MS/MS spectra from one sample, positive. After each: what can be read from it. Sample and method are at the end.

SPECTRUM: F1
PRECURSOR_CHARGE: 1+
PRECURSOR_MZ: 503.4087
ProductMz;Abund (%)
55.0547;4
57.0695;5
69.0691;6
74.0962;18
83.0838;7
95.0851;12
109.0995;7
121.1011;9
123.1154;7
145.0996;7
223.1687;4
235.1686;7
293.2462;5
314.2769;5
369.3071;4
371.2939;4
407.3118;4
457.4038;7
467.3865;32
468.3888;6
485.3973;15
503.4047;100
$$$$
Precursor loses H2O to 485.3973, 2 H2O to 467.3865, CH2O2 to 457.4038. Fragments with one fitting formula: 121.1011 C9H13+, 95.0851 C7H11+, 74.0962 C4H12N+, 69.0691 C5H9+, 57.0695 C4H9+, 55.0547 C4H7+. It comes off at 43.3 min.

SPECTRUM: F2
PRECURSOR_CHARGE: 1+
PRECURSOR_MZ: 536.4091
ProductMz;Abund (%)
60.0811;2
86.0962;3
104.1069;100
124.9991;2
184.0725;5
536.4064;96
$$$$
Probably LPC O-20:1, C28H58NO6P, as [M+H]+. It comes off at 43.4 min.
Fragment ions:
- 536.4064 precursor
- 184.0725 C5H15NO4P+
- 104.1069 C5H14NO+

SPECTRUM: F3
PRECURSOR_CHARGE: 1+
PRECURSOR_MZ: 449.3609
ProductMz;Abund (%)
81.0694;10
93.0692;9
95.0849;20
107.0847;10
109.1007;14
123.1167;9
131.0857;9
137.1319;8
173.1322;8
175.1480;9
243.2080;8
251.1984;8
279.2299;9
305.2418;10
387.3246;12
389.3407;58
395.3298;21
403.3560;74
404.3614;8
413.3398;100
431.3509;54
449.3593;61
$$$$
Tentative composition C28H49O4+. It comes off at 43.6 min.
Chance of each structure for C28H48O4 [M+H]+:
- Typhasterol, CC(C)C(C)C(O)C(O)C(C)C1CCC2C3CC(=O)C4CC(O)CCC4(C)C3CCC12C (0.24)
- something else (0.76)
Fragment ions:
- 449.3593 precursor
- 431.3509 C28H47O3+
- 413.3398 C28H45O2+
- 403.3560 C27H47O2+
- 395.3298 C28H43O+
- 389.3407 C26H45O2+
- 387.3246 C26H43O2+
- 279.2299 C18H31O2+
- 175.1480 C13H19+
- 173.1322 C13H17+
- 137.1319 C10H17+
- 131.0857 C10H11+
- 123.1167 C9H15+
- 109.1007 C8H13+
- 107.0847 C8H11+
- 95.0849 C7H11+
- 93.0692 C7H9+
- 81.0694 C6H9+

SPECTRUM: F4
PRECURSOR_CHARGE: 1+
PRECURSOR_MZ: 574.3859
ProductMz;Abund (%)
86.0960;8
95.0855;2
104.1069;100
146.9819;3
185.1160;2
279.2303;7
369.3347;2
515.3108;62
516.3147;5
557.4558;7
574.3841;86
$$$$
Probably PC O-20:0, C28H58NO7P, as [M+Na]+. Another ion of the same compound would help confirm this. It comes off at 43.7 min.
Fragment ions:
- 574.3841 precursor
- 515.3108 C25H49NaO7P+
- 279.2303 C18H31O2+
- 104.1069 C5H14NO+
- 86.0960 C5H12N+

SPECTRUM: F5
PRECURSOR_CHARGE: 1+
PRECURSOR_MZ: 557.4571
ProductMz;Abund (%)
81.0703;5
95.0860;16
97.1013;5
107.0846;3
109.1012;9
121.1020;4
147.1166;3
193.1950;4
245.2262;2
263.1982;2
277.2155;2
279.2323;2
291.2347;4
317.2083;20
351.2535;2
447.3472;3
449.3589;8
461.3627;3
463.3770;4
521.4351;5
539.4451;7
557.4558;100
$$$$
Tentative composition C36H61O4+. It comes off at 43.8 min.
Fragment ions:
- 557.4558 precursor
- 539.4451 C36H59O3+
- 521.4351 C36H57O2+
- 463.3770 C29H51O4+
- 461.3627 C29H49O4+
- 447.3472 C28H47O4+
- 351.2535 C21H35O4+
- 279.2323 C18H31O2+
- 277.2155 C18H29O2+
- 245.2262 C18H29+
- 193.1950 C14H25+
- 147.1166 C11H15+
- 109.1012 C8H13+
- 107.0846 C8H11+
- 97.1013 C7H13+
- 95.0860 C7H11+
- 81.0703 C6H9+

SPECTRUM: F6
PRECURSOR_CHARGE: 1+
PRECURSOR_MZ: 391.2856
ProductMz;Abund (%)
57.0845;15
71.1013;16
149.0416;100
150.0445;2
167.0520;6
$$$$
Likely siloxane background ion. It comes off at 44.0 min.

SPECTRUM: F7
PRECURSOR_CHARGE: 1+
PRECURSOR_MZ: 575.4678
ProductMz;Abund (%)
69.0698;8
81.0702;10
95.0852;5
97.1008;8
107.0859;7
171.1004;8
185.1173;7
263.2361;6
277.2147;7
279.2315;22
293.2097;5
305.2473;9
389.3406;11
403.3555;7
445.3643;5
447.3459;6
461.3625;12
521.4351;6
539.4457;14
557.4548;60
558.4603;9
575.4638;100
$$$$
Tentative composition C36H63O5+. It comes off at 44.0 min.
Fragment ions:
- 575.4638 precursor
- 557.4548 C36H61O4+
- 539.4457 C36H59O3+
- 521.4351 C36H57O2+
- 461.3625 C29H49O4+
- 447.3459 C28H47O4+
- 445.3643 C29H49O3+
- 403.3555 C27H47O2+
- 389.3406 C26H45O2+
- 305.2473 C20H33O2+
- 293.2097 C18H29O3+
- 279.2315 C18H31O2+
- 277.2147 C18H29O2+
- 263.2361 C18H31O+
- 185.1173 C10H17O3+
- 171.1004 C9H15O3+
- 107.0859 C8H11+
- 97.1008 C7H13+
- 95.0852 C7H11+
- 81.0702 C6H9+
- 69.0698 C5H9+

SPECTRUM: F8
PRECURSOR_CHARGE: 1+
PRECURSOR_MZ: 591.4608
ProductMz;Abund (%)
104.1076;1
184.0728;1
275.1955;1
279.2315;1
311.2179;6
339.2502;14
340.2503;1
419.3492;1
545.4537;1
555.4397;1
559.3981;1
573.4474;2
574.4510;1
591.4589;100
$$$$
Precursor loses H2O to 573.4474. Ranked ion formulas (unconfirmed): C34H64NaO6+, score 0.13. It comes off at 44.1 min.

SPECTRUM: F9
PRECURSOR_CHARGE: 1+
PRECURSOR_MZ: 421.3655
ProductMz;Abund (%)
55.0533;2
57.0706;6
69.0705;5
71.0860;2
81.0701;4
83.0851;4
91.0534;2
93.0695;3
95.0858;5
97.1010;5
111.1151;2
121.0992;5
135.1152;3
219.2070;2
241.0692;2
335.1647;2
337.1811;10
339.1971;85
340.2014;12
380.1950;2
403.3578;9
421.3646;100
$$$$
Fragments with one fitting formula: 97.1010 C7H13+, 95.0858 C7H11+, 69.0705 C5H9+. It comes off at 44.2 min.

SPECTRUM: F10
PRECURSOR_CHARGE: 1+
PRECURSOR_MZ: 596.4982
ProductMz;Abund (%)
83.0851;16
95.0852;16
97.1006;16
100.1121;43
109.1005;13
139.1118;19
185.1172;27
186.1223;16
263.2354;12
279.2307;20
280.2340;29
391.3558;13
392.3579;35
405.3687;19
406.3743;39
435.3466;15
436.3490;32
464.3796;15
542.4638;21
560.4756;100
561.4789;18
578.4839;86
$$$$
Precursor loses 2 H2O to 560.4756, 3 H2O to 542.4638. Fragments with one fitting formula: 139.1118 C9H15O+, 109.1005 C8H13+, 100.1121 C6H14N+, 97.1006 C7H13+, 95.0852 C7H11+, 83.0851 C6H11+. It comes off at 44.6 min.

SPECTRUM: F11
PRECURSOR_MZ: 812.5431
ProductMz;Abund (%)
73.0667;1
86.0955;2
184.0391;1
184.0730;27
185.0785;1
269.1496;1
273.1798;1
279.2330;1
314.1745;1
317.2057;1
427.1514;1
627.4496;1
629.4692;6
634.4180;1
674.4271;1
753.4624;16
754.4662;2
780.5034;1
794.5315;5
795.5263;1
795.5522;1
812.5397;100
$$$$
Likely formula C44H78NO10P ([M+H]+, ion C44H79NO10P+). Class: Glycerophospholipids. It comes off at 44.6 min.
Fragment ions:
- 812.5397 precursor
- 794.5315 C44H77NO9P+
- 629.4692 C39H66O4P+
- 314.1745 C19H24NO3+
- 184.0730 C5H15NO4P+
- 184.0391 C11H6NO2+
- 86.0955 C5H12N+

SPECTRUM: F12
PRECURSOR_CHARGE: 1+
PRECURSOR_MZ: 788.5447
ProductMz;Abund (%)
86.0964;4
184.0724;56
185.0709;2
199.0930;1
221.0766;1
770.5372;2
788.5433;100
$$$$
Probably PS 36:2, C42H78NO10P, as [M+H]+. It comes off at 44.6 min.
Fragment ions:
- 788.5433 precursor
- 184.0724 C5H15NO4P+
- 86.0964 C5H12N+

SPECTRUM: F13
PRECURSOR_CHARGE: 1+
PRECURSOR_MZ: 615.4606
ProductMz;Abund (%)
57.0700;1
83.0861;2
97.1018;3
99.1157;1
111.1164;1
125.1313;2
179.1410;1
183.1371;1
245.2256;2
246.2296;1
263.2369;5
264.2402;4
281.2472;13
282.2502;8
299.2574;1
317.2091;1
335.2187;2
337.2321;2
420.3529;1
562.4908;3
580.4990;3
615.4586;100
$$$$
Fragments with one fitting formula: 111.1164 C8H15+, 97.1018 C7H13+, 83.0861 C6H11+, 57.0700 C4H9+. It comes off at 44.7 min.

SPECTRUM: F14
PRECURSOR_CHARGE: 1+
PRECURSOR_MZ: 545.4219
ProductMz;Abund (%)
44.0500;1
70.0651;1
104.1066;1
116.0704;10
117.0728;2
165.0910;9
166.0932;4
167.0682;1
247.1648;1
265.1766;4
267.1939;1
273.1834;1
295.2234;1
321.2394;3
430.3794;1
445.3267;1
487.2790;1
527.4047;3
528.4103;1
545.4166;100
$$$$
Fragments with one fitting formula: 165.0910 C10H13O2+, 116.0704 C5H10NO2+, 104.1066 C5H14NO+, 70.0651 C4H8N+, 44.0500 C2H6N+. It comes off at 44.7 min.

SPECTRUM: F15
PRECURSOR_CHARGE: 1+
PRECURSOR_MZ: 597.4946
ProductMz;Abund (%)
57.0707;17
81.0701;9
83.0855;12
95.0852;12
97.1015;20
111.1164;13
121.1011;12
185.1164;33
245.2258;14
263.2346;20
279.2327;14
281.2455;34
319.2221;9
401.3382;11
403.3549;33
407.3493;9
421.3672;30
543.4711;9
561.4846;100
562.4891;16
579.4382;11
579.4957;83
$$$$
Fragments with one fitting formula: 121.1011 C9H13+, 111.1164 C8H15+, 97.1015 C7H13+, 95.0852 C7H11+, 83.0855 C6H11+, 81.0701 C6H9+. It comes off at 44.7 min.

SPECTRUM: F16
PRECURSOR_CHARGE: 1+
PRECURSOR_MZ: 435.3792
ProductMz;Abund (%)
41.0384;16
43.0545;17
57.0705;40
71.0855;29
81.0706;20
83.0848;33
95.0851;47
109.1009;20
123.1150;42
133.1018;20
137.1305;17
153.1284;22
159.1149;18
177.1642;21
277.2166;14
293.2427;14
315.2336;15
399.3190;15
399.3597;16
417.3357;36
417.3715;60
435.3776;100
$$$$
Fragments with one fitting formula: 109.1009 C8H13+, 95.0851 C7H11+, 83.0848 C6H11+, 71.0855 C5H11+, 57.0705 C4H9+, 43.0545 C3H7+, 41.0384 C3H5+. It comes off at 44.7 min.

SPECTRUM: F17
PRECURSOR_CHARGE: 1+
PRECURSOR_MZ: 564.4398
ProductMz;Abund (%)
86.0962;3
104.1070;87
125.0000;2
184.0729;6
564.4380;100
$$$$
Likely formula C30H62NO6P ([M+H]+, ion C30H63NO6P+). It comes off at 44.8 min.
Fragment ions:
- 564.4380 precursor
- 184.0729 C5H15NO4P+
- 104.1070 C5H14NO+

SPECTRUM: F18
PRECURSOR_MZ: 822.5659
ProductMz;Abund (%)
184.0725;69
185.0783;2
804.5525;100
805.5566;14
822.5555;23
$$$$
Probably PC 38:6;O, C46H80NO9P, as [M+H]+. It comes off at 44.9 min.
Fragment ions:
- 822.5555 precursor
- 804.5525 C46H79NO8P+
- 184.0725 C5H15NO4P+

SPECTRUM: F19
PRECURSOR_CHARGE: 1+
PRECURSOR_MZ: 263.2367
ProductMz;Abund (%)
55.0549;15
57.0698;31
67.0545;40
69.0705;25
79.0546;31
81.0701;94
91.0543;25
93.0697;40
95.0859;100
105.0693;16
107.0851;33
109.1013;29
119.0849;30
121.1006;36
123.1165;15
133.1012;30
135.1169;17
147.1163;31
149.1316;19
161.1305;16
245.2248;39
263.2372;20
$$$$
Ion formula C18H31O+; adduct and structure open. Class: Fatty Acyls. It comes off at 44.9 min.
Fragment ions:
- 263.2372 precursor
- 245.2248 C18H29+
- 149.1316 C11H17+
- 147.1163 C11H15+
- 135.1169 C10H15+
- 133.1012 C10H13+
- 123.1165 C9H15+
- 121.1006 C9H13+
- 119.0849 C9H11+
- 109.1013 C8H13+
- 107.0851 C8H11+
- 105.0693 C8H9+
- 95.0859 C7H11+
- 93.0697 C7H9+
- 91.0543 C7H7+
- 81.0701 C6H9+
- 79.0546 C6H7+
- 69.0705 C5H9+
- 67.0545 C5H7+
- 57.0698 C4H9+
- 55.0549 C4H7+

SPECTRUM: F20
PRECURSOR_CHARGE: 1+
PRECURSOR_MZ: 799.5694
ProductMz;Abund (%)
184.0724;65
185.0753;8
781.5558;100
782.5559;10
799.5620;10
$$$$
Tentative composition C44H81NO9P+. The selected precursor is its M+1 isotope peak. It comes off at 45.0 min.

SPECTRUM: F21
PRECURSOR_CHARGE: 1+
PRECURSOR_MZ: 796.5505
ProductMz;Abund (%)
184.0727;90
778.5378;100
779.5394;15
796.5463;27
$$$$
Probably PC 36:5;O, C44H78NO9P, as [M+H]+. It comes off at 45.1 min.
Fragment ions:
- 796.5463 precursor
- 778.5378 C44H77NO8P+
- 184.0727 C5H15NO4P+

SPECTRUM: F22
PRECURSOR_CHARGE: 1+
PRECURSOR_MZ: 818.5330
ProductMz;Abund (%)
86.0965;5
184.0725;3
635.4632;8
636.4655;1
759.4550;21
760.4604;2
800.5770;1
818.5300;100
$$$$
A weak lead: PC 36:5;O, C44H78NO9P, [M+Na]+. Another ion of the same compound would help confirm this. It comes off at 45.2 min.
Fragment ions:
- 818.5300 precursor
- 759.4550 C41H69NaO9P+
- 86.0965 C5H12N+

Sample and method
Organism: Homo sapiens
MS platform: 6545 Q-TOF LC/MS
Dataset: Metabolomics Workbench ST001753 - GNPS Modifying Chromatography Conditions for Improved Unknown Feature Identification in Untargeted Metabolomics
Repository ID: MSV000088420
